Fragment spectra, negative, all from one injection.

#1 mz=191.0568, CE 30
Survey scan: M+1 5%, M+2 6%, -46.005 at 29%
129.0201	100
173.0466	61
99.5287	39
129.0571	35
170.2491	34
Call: Ion formula C7H11O6-; adduct and structure open. RT 2.2 min.
Peak assignments: 129.0201 C5H5O4- | 129.0571 C6H9O3- | 173.0466 C7H9O5-

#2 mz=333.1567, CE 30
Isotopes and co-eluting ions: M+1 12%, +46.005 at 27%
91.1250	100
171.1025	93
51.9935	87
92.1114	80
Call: Ion formula probably C15H25O8-. Some main peaks are unassigned, so the spectrum may be mixed. RT 2.3 min.

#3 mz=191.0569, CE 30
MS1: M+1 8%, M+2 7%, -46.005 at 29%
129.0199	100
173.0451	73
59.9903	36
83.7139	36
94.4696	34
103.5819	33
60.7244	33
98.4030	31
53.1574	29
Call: Ion formula C7H11O6-; adduct and structure open. Some main peaks are unassigned, so the spectrum may be mixed. RT 2.3 min.

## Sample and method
Acquired on: Thermo Orbitrap Exploris 120
Preparation in this study: Milk culture extracted with methanol and methyl tert-butyl ether, filtered 0.22 um; reversed-phase UHPLC (HSS T3) on Orbitrap, full scan m/z 70-1050, positive and negative ESI; Compound Discoverer.
Strain: isolate BR2
Treatment: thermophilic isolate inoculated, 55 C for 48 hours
Group: thermophile
Method: negative ion mode
Material: sterilized milk culture
Dataset: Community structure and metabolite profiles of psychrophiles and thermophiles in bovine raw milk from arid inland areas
